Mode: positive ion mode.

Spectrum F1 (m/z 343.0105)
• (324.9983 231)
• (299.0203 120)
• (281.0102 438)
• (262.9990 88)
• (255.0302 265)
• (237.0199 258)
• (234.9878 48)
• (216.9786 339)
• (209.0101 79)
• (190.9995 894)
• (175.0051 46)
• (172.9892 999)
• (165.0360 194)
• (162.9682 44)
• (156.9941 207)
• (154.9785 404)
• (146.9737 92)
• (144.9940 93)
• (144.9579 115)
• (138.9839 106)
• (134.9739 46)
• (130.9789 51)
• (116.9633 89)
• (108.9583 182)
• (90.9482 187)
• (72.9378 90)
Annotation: Probably not a sample metabolite as such: iron adduct ion, FeC12H15O8+. (p = 0.86). Observed at 198 s.

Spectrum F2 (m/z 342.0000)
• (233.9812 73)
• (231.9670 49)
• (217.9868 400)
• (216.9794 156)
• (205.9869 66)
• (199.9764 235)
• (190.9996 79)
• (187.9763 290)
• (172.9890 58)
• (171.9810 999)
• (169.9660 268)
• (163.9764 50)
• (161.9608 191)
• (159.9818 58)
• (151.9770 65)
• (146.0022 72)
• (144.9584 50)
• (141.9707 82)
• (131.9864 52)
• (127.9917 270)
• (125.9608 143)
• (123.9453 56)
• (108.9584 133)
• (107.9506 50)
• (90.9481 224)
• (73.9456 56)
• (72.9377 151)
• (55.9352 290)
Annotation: Reads as inorganic or metal-containing ion. (p = 0.80). Observed at 202 s.

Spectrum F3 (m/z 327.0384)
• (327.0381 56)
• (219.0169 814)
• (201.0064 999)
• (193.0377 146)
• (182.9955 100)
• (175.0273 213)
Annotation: Candidate ion formulas, none certain: C11H11N4O6S+ (score 0.09, explains 95%). Observed at 196 s.

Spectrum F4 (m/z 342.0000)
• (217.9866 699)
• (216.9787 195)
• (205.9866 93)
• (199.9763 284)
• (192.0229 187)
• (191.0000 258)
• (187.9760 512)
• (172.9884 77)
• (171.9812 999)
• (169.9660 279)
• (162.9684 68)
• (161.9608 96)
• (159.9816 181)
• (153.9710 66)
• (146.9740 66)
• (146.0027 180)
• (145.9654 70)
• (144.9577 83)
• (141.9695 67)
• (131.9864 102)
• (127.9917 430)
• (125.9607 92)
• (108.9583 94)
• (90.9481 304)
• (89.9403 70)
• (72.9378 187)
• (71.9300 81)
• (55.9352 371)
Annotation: Reads as inorganic or metal-containing ion. (p = 0.80). Observed at 201 s.

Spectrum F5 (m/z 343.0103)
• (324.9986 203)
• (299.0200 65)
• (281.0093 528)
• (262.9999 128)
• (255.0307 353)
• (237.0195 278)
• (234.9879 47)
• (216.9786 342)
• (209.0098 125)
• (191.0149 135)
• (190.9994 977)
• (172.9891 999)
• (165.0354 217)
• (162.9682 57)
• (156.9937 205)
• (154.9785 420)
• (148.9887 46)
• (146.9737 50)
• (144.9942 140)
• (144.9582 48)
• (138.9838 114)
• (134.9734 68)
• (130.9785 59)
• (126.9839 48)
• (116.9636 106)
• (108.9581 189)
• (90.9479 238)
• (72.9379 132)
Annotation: Probably not a sample metabolite as such: iron adduct ion, FeC12H15O8+. (p = 0.86). Observed at 202 s.

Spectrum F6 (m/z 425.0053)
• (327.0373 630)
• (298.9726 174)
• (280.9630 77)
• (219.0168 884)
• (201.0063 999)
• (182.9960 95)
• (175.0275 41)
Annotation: Candidate ion formulas, none certain: C14H11N4O8P2+ (score 0.13, explains 97%). Observed at 201 s.

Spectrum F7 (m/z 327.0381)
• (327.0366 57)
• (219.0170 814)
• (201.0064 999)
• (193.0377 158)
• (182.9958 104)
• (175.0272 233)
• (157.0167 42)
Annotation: Candidate ion formulas, none certain: C12H12N2O7P+ (score 0.11, explains 91%); C13H12ClN2O6+ (score 0.08, explains 91%). Observed at 203 s.

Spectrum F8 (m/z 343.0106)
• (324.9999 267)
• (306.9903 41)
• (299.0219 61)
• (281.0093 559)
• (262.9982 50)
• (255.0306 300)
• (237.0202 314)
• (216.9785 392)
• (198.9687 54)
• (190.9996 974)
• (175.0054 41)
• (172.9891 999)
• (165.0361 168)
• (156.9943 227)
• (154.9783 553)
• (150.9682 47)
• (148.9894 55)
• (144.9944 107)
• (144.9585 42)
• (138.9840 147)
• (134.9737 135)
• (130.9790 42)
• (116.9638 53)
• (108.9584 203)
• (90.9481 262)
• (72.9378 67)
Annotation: Probably not a sample metabolite as such: iron adduct ion, FeC12H15O8+. (p = 0.86). Observed at 196 s.

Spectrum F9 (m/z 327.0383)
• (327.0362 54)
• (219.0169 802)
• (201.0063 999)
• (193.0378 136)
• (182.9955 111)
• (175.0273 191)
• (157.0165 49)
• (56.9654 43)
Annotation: Candidate ion formulas, none certain: C13H12ClN2O6+ (score 0.22, explains 94%). Observed at 202 s.

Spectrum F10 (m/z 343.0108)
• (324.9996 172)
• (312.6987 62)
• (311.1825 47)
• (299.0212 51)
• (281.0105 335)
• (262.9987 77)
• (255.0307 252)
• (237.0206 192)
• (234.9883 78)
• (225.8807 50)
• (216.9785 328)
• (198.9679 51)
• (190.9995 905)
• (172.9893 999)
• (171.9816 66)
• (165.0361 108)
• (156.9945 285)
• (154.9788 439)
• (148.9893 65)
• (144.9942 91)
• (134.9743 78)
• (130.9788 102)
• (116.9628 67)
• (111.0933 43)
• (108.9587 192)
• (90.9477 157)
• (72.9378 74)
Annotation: Probably not a sample metabolite as such: iron adduct ion, FeC12H15O8+. (p = 0.86). Observed at 205 s.

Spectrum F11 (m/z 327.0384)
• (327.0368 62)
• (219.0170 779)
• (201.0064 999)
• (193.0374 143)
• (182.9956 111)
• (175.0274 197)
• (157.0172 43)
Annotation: Candidate ion formulas, none certain: C13H12ClN2O6+ (score 0.11, explains 89%); C11H11N4O6S+ (score 0.09, explains 95%). Observed at 205 s.

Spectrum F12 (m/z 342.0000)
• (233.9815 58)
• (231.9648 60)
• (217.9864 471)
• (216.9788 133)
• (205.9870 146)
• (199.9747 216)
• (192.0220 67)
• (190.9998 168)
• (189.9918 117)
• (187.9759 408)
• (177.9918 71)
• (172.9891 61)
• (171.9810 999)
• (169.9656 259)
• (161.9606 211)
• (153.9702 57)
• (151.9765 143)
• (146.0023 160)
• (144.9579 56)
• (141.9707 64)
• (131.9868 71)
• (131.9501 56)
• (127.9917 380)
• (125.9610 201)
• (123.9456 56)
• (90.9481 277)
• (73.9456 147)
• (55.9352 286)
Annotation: Reads as inorganic or metal-containing ion. (p = 0.80). Observed at 199 s.

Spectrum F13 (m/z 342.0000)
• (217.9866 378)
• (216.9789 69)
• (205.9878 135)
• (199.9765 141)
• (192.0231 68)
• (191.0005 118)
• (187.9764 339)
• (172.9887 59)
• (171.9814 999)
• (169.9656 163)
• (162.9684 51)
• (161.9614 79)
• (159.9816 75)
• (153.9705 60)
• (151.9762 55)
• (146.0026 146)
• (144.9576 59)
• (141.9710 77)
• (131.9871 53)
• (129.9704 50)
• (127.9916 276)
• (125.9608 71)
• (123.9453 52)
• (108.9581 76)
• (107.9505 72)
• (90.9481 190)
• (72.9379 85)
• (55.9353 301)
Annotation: Reads as inorganic or metal-containing ion. (p = 0.80). Observed at 196 s.

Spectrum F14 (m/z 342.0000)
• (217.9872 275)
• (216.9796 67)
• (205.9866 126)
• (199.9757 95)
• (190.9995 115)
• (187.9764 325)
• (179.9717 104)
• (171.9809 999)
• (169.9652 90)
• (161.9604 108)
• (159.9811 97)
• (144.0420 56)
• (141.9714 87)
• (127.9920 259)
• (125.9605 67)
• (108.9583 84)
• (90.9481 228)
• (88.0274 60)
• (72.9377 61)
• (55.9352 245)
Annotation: Reads as inorganic or metal-containing ion. (p = 0.80). Observed at 205 s.

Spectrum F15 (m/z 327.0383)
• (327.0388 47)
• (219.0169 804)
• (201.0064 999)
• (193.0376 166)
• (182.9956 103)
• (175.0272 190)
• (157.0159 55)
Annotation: Candidate ion formulas, none certain: C13H12ClN2O6+ (score 0.25, explains 95%). Observed at 199 s.

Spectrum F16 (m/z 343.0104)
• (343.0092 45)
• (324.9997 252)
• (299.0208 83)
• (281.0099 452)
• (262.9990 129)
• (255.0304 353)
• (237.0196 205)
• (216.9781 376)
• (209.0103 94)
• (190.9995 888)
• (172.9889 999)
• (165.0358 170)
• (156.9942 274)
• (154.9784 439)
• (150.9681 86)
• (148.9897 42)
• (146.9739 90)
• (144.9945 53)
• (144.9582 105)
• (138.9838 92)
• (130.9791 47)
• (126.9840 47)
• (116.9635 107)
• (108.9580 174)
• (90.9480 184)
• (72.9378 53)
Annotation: Probably not a sample metabolite as such: iron adduct ion, FeC12H15O8+. (p = 0.86). Observed at 199 s.

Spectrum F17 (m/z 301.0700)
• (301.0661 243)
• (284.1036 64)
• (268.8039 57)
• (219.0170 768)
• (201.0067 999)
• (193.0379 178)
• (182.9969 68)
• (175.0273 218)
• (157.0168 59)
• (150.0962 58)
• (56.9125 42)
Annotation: Candidate ion formulas, none certain: C10H14N4O5P+ (score 0.52, explains 78%). Top candidate: [M+H]+ of C10H13N4O5P. Assuming C10H14N4O5P+: fragment formulas: 219.0170 C6H8N2O5P+, 201.0067 C6H6N2O4P+, 193.0379 C5H10N2O4P+, 175.0273 C5H8N2O3P+. Observed at 197 s.

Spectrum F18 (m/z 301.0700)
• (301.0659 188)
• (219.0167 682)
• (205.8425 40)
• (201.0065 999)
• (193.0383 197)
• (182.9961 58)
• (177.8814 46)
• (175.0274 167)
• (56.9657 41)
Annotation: Candidate ion formulas, none certain: C11H14ClN4O4+ (score 0.11, explains 79%). Observed at 204 s.

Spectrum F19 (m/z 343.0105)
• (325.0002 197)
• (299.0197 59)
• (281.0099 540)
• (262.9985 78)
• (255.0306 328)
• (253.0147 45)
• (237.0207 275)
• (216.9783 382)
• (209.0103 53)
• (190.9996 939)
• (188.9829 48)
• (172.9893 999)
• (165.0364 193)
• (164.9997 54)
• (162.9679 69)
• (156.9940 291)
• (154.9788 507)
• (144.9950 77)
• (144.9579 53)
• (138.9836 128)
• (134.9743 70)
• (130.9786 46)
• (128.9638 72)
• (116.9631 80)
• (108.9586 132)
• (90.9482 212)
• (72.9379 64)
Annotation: Probably not a sample metabolite as such: iron adduct ion, FeC12H15O8+. (p = 0.86). Observed at 204 s.

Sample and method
Species: Streptomyces coelicolor
Instrument: Diones UltiMate 3000
Preparation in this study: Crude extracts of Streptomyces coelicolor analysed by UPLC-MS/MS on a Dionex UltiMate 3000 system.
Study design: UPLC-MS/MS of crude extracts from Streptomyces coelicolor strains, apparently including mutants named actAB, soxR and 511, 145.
Dataset: Streptomyces data August 2019
